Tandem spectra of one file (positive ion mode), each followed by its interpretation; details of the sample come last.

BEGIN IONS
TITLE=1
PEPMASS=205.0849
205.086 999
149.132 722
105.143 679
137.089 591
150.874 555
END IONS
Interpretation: Best ion formula, uncertain: C12H13O3+. RT 64.6 min.

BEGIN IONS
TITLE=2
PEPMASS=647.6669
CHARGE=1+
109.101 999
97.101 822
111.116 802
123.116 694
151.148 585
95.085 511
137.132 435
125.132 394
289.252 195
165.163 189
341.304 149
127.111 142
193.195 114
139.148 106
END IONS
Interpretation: Candidate ion formulas, none certain: C44H87O2+ (score 0.89, explains 94%). The first would be C44H86O2 as [M+H]+. Assuming C44H87O2+: assigned ions: 193.195 C14H25+, 165.163 C12H21+, 151.148 C11H19+, 139.148 C10H19+, 137.132 C10H17+, 127.111 C8H15O+, 125.132 C9H17+, 123.116 C9H15+, 111.116 C8H15+, 109.101 C8H13+, 97.101 C7H13+, 95.085 C7H11+. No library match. RT 64.2 min.

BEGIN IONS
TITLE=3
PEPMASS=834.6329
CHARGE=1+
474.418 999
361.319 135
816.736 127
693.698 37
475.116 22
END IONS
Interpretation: The ion is C49H89NO7P+. Class: Glycerophospholipids. A better scan would help confirm this. Estimated probability 0.91. RT 64.1 min.

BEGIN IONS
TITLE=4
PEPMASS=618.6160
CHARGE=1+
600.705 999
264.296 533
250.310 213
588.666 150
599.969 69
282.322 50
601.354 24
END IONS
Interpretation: Best ion formula, uncertain: C41H80NO2+. A better scan would help confirm this. Much of the strong signal is not assigned to this ion. RT 65.9 min.

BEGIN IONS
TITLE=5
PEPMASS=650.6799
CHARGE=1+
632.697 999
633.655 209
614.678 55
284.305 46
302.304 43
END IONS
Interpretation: Likely inorganic or metal-containing ion. Estimated probability 0.65. RT 66.0 min.

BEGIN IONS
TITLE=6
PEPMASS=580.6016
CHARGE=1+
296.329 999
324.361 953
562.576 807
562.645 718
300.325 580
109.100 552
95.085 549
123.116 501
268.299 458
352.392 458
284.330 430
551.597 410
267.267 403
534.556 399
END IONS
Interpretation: Small ions: 123.116 C9H15+, 109.100 C8H13+, 95.085 C7H11+. No confident formula. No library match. RT 66.4 min.

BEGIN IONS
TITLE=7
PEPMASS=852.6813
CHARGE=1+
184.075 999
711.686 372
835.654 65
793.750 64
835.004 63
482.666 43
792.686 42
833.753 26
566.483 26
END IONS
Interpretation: Likely the lipid PC O-42:4 (C50H94NO7P, [M+H]+). Estimated probability 0.81. RT 64.5 min.
Fragment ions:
m/z 835.654 C50H92O7P+ (loss of NH3)
m/z 184.075 C12H10NO+

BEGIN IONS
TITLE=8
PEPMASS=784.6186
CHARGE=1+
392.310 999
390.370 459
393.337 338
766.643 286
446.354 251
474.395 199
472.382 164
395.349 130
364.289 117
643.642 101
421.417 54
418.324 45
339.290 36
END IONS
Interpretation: Best ion formula, uncertain: C45H87NO7P+. RT 64.2 min.

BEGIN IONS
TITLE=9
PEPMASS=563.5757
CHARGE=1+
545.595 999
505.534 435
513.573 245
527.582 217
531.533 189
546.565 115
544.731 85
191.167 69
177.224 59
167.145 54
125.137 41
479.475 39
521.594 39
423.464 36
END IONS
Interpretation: The ion is C38H75O2+. A better scan would help confirm this. RT 65.8 min.

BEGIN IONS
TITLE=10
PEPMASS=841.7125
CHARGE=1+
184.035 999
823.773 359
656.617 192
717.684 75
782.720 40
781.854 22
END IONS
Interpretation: The ion is C49H98N2O6P+. A better scan would help confirm this. RT 64.9 min.

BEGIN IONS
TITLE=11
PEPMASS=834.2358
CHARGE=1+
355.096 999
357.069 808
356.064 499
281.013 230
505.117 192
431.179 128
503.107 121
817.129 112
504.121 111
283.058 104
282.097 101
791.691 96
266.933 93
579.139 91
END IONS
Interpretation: Likely siloxane background ion. A better scan would help confirm this. Estimated probability 0.93. RT 66.1 min.

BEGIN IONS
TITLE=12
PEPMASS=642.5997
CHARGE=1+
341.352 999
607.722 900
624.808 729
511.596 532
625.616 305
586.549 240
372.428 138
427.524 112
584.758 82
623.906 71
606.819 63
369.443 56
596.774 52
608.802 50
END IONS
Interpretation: Best ion formula, uncertain: C39H80NO5+. Much of the strong signal is not assigned to this ion. RT 66.1 min.

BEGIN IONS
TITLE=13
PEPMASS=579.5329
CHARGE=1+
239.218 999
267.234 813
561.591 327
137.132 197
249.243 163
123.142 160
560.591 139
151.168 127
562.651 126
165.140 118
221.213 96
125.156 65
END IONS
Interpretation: The ion is C37H71O4+. A better scan would help confirm this. RT 64.3 min.

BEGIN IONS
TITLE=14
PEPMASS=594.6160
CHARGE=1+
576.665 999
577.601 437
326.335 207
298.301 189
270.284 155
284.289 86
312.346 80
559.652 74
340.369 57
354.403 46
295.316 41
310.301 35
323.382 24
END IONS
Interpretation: The ion is C39H80NO2+. A better scan would help confirm this. Much of the strong signal is not assigned to this ion. RT 65.9 min.

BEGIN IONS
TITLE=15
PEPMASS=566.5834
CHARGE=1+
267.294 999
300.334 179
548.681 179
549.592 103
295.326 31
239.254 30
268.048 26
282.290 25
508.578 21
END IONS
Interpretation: Best ion formula, uncertain: C37H76NO2+. A better scan would help confirm this. RT 64.6 min.

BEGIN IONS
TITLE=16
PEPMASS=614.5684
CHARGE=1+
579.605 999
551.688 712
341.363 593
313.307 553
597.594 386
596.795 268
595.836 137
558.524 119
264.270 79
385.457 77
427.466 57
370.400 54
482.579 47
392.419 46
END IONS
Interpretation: Best ion formula, uncertain: C37H76NO5+. A better scan would help confirm this. RT 64.3 min.

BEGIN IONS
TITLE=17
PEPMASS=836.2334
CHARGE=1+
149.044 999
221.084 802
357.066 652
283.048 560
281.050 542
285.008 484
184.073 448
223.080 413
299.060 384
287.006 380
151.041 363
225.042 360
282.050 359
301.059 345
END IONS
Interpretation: Small ions: 149.044 C5H9O5+. No confident formula. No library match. RT 66.1 min.

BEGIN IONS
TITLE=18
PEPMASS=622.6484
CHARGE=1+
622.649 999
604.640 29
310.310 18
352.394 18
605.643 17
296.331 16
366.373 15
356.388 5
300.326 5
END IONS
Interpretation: The ion is C41H84NO2+. Estimated probability 0.94. RT 65.7 min.
Fragment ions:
m/z 622.649 precursor
m/z 366.373 C24H48NO+
m/z 356.388 C23H50NO+
m/z 352.394 C24H50N+
m/z 310.310 C20H40NO+
m/z 300.326 C19H42NO+
m/z 296.331 C20H42N+

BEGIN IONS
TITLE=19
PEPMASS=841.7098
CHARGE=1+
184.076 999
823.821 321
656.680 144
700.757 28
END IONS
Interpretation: Ion C49H98N2O6P+, likely [M+H]+ of C49H97N2O6P; structure open. Estimated probability 0.78. RT 63.9 min.
Fragment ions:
m/z 184.076 C12H10NO+

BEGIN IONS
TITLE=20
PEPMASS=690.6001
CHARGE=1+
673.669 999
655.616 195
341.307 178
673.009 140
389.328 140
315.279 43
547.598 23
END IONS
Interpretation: Likely inorganic or metal-containing ion. Estimated probability 0.80. RT 64.3 min.

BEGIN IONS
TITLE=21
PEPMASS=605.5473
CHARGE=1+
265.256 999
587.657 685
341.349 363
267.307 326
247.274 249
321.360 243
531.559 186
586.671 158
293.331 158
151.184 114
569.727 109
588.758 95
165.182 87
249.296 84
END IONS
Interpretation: Best ion formula, uncertain: C39H73O4+. RT 64.6 min.

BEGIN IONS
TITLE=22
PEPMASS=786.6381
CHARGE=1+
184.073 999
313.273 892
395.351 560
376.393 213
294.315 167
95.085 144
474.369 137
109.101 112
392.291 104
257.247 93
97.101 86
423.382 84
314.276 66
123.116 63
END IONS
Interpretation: A weak lead: PE O-40:2, C45H88NO7P, [M+H]+. Estimated probability 0.54. RT 65.6 min.
Fragment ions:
m/z 474.369 C26H53NO4P+
m/z 423.382 C27H51O3+
m/z 395.351 C25H47O3+
m/z 392.291 C20H43NO4P+
m/z 376.393 C26H50N+
m/z 313.273 C19H37O3+
m/z 294.315 C20H40N+
m/z 257.247 C16H33O2+
m/z 184.073 C5H15NO4P+
m/z 123.116 C9H15+
m/z 109.101 C8H13+
m/z 97.101 C7H13+
m/z 95.085 C7H11+

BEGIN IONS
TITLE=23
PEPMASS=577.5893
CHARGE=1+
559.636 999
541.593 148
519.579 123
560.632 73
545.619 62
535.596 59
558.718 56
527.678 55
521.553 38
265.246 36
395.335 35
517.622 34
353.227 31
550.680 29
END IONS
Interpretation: Best ion formula, uncertain: C39H77O2+. A better scan would help confirm this. RT 66.5 min.

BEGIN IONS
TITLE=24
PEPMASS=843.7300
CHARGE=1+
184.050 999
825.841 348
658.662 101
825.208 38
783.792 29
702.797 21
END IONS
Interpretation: Best ion formula, uncertain: C49H100N2O6P+. A better scan would help confirm this. RT 66.4 min.

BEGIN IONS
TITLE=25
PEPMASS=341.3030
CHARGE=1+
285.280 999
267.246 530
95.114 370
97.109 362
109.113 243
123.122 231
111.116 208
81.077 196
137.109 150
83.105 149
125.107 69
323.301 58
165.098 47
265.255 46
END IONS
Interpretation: The ion is C21H41O3+. A better scan would help confirm this. RT 66.2 min.

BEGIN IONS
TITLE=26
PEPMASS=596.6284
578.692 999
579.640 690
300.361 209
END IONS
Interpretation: Best ion formula, uncertain: C39H82NO2+. A better scan would help confirm this. RT 65.5 min.

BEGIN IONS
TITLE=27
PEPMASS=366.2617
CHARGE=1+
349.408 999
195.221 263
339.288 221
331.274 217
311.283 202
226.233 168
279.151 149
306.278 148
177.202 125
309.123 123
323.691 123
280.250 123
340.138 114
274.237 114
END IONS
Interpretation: Best ion formula, uncertain: C21H36NO4+. RT 65.7 min.

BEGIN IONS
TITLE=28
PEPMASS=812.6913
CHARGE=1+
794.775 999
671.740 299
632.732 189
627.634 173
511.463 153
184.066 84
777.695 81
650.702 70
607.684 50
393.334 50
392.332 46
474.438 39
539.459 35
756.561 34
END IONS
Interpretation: Best ion formula, uncertain: C48H94NO8+. A better scan would help confirm this. Much of the strong signal is not assigned to this ion. RT 64.4 min.

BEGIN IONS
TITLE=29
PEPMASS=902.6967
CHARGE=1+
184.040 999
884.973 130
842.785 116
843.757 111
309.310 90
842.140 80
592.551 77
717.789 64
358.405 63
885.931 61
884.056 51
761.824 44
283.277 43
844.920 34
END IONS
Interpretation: Best ion formula, uncertain: C54H97NO7P+. A better scan would help confirm this. RT 63.9 min.

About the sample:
Organism or sample type: Homo sapiens
Acquired on: LTQ Orbitrap Velos
Material: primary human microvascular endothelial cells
Extract: MPLEx chloroform phase (lipids)
Time: 24 h
Treatment: icMERS-CoV infection
Method: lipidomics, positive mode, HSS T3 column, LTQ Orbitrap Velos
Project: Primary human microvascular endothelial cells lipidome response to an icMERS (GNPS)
